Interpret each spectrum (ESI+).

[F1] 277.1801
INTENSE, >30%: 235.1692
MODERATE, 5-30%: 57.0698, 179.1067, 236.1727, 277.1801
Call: Small ions: 57.0698 C4H9+. No formula scored well. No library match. RT = 262 s

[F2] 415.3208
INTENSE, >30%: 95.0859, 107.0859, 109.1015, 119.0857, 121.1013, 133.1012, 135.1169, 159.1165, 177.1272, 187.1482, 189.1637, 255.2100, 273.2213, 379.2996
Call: Small ions: 159.1165 C12H15+, 119.0857 C9H11+, 109.1015 C8H13+, 107.0859 C8H11+, 95.0859 C7H11+. No formula scored well. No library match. RT = 263 s

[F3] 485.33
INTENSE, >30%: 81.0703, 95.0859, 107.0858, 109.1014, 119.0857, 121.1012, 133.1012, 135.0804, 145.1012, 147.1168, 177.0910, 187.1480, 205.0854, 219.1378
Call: Small ions: 145.1012 C11H13+, 135.0804 C9H11O+, 119.0857 C9H11+, 109.1014 C8H13+, 107.0858 C8H11+, 95.0859 C7H11+, 81.0703 C6H9+. No formula scored well. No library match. RT = 264 s

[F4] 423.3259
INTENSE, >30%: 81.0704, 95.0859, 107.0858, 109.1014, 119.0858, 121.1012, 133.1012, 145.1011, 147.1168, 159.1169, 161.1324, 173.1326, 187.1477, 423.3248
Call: Small ions: 173.1326 C13H17+, 161.1324 C12H17+, 159.1169 C12H15+, 145.1011 C11H13+, 119.0858 C9H11+, 109.1014 C8H13+, 107.0858 C8H11+, 95.0859 C7H11+, 81.0704 C6H9+. No formula scored well. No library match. RT = 265 s

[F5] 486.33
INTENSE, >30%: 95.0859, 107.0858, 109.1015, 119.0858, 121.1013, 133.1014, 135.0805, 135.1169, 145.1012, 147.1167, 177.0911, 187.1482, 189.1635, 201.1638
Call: Tentative composition C30H45O5+. The selected precursor is its M+1 isotope peak. Confidence 0.85. RT = 265 s

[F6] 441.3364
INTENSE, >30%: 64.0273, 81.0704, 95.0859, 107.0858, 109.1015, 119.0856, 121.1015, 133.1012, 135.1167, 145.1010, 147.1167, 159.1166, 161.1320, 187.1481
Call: Small ions: 159.1166 C12H15+, 145.1010 C11H13+, 119.0856 C9H11+, 109.1015 C8H13+, 107.0858 C8H11+, 95.0859 C7H11+, 81.0704 C6H9+. No formula scored well. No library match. RT = 266 s

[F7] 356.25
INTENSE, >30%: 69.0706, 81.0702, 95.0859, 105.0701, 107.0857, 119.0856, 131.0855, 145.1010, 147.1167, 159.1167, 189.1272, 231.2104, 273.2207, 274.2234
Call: Tentative composition C20H35O5+. The selected precursor is its M+1 isotope peak. Confidence 0.59. RT = 266 s

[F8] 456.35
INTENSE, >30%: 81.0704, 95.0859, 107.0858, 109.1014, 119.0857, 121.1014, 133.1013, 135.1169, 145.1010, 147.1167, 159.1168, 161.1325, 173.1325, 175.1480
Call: Small ions: 173.1325 C13H17+, 161.1325 C12H17+, 159.1168 C12H15+, 145.1010 C11H13+, 119.0857 C9H11+, 109.1014 C8H13+, 107.0858 C8H11+, 95.0859 C7H11+, 81.0704 C6H9+. No formula scored well. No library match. RT = 268 s

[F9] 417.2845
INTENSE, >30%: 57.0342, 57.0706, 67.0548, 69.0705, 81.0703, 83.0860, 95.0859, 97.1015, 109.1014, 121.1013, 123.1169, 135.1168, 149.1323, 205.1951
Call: Small ions: 109.1014 C8H13+, 97.1015 C7H13+, 95.0859 C7H11+, 83.0860 C6H11+, 81.0703 C6H9+, 69.0705 C5H9+, 67.0548 C5H7+, 57.0706 C4H9+, 57.0342 C3H5O+. No formula scored well. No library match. RT = 269 s

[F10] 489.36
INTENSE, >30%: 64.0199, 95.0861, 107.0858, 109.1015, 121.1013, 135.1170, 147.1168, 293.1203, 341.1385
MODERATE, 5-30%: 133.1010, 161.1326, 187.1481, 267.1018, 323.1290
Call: Small ions: 161.1326 C12H17+, 109.1015 C8H13+, 107.0858 C8H11+, 95.0861 C7H11+. No formula scored well. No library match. RT = 269 s

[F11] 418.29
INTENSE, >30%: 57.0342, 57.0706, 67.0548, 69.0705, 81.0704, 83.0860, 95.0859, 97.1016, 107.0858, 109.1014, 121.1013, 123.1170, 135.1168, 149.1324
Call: Small ions: 109.1014 C8H13+, 107.0858 C8H11+, 97.1016 C7H13+, 95.0859 C7H11+, 83.0860 C6H11+, 81.0704 C6H9+, 69.0705 C5H9+, 67.0548 C5H7+, 57.0706 C4H9+, 57.0342 C3H5O+. No formula scored well. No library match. RT = 269 s

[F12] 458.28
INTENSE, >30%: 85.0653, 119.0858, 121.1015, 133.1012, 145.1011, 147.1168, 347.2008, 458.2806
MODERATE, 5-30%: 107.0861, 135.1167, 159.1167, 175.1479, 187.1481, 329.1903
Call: Small ions: 159.1167 C12H15+, 145.1011 C11H13+, 119.0858 C9H11+, 107.0861 C8H11+, 85.0653 C5H9O+. No formula scored well. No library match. RT = 270 s

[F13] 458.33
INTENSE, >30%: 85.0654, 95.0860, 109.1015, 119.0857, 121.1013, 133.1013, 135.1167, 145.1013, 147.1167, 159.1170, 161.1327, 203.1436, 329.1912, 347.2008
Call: Small ions: 161.1327 C12H17+, 159.1170 C12H15+, 145.1013 C11H13+, 119.0857 C9H11+, 109.1015 C8H13+, 95.0860 C7H11+, 85.0654 C5H9O+. No formula scored well. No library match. RT = 270 s

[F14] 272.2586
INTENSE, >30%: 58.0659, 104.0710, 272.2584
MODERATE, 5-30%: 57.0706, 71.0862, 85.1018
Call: Small ions: 104.0710 C4H10NO2+, 85.1018 C6H13+, 71.0862 C5H11+, 58.0659 C3H8N+. No formula scored well. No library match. RT = 270 s

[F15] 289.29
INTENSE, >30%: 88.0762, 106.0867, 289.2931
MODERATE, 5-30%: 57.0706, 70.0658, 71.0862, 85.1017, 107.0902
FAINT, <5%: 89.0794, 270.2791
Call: Small ions: 88.0762 C4H10NO+, 85.1017 C6H13+, 71.0862 C5H11+, 70.0658 C4H8N+. No formula scored well. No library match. RT = 271 s

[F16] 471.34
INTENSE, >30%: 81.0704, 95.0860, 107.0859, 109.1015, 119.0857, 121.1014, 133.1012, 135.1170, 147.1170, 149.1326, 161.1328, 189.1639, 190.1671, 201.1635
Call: Small ions: 161.1328 C12H17+, 119.0857 C9H11+, 109.1015 C8H13+, 107.0859 C8H11+, 95.0860 C7H11+, 81.0704 C6H9+. No formula scored well. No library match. RT = 272 s

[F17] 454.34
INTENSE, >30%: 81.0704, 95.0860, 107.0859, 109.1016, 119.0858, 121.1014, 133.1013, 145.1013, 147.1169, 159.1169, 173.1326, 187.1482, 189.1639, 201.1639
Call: Composition C30H45O3+; not identified further. Class: Prenol lipids. The selected precursor is its M+1 isotope peak. Confidence 0.96. RT = 272 s

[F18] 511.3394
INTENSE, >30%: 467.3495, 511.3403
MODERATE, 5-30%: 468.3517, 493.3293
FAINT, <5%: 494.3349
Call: No formula scored well. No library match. RT = 272 s

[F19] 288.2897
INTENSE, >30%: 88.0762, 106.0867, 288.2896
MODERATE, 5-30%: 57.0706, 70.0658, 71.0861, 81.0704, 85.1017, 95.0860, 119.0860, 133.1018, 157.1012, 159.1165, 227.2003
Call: Small ions: 106.0867 C4H12NO2+, 88.0762 C4H10NO+, 85.1017 C6H13+, 81.0704 C6H9+, 71.0861 C5H11+, 70.0658 C4H8N+. No formula scored well. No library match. RT = 274 s

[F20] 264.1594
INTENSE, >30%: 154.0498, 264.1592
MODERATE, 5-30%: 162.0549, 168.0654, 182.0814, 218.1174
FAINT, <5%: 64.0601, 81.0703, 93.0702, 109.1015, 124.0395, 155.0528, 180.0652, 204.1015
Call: Small ions: 154.0498 C7H8NO3+, 109.1015 C8H13+. No formula scored well. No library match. RT = 274 s

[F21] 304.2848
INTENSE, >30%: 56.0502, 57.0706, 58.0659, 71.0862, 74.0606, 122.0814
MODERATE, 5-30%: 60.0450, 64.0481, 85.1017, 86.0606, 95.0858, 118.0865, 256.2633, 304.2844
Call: Small ions: 122.0814 C4H12NO3+, 118.0865 C5H12NO2+, 95.0858 C7H11+, 86.0606 C4H8NO+, 85.1017 C6H13+, 74.0606 C3H8NO+, 71.0862 C5H11+, 60.0450 C2H6NO+, 58.0659 C3H8N+, 57.0706 C4H9+. No formula scored well. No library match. RT = 275 s

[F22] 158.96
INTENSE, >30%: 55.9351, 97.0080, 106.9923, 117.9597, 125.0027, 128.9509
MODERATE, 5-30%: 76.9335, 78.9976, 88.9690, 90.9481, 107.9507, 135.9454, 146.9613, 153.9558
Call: Reads as calcium adduct ion (CaC4H2NO2Na+). Confidence 0.69. RT = 276 s

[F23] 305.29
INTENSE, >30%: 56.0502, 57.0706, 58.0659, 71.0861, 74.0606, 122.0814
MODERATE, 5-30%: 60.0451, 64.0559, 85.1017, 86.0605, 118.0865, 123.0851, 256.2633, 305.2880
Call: Small ions: 118.0865 C5H12NO2+, 86.0605 C4H8NO+, 85.1017 C6H13+, 74.0606 C3H8NO+, 71.0861 C5H11+, 57.0706 C4H9+, 56.0502 C3H6N+. No formula scored well. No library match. RT = 276 s

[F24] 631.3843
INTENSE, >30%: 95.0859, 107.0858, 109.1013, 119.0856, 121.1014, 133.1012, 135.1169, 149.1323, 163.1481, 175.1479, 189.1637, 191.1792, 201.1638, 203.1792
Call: Small ions: 163.1481 C12H19+, 119.0856 C9H11+, 109.1013 C8H13+, 107.0858 C8H11+, 95.0859 C7H11+. No formula scored well. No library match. RT = 277 s

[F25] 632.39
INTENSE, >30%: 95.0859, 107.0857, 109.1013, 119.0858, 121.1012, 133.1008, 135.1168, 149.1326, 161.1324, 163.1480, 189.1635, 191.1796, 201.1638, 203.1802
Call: Small ions: 163.1480 C12H19+, 161.1324 C12H17+, 119.0858 C9H11+, 109.1013 C8H13+, 107.0857 C8H11+, 95.0859 C7H11+. No formula scored well. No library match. RT = 277 s

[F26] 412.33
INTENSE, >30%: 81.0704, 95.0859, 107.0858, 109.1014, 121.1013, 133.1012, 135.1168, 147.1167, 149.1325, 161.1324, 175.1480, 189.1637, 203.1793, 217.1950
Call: Composition C28H43O2+; not identified further. The selected precursor is its M+1 isotope peak. Confidence 0.91. RT = 278 s

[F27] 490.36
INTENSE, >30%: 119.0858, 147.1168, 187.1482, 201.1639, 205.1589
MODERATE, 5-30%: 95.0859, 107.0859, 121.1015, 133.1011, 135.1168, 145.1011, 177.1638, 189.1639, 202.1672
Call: C30H49O5+; most likely C30H48O5 as [M+H]+. No structure assigned. The selected precursor is its M+1 isotope peak. Confidence 0.73. RT = 279 s

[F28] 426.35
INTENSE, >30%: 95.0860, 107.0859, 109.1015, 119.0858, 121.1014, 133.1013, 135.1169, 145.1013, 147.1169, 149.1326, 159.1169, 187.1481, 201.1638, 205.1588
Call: Small ions: 159.1169 C12H15+, 145.1013 C11H13+, 119.0858 C9H11+, 109.1015 C8H13+, 107.0859 C8H11+, 95.0860 C7H11+. No formula scored well. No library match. RT = 279 s

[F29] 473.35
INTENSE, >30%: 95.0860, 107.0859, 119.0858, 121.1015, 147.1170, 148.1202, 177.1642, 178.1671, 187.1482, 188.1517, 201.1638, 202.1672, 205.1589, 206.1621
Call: Small ions: 119.0858 C9H11+, 107.0859 C8H11+, 95.0860 C7H11+. No formula scored well. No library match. RT = 280 s

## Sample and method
Source: Euphorbiaceae
MS platform: Q-Exactive Plus
Preparation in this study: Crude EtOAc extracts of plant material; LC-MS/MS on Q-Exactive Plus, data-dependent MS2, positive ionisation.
Material: plant crude extract
Method: Q-Exactive Plus, ddMS2, positive mode
Setting: New Caledonia
Extract: ethyl acetate
Data set: New Caledonian Euphorbiaceae part2
Repository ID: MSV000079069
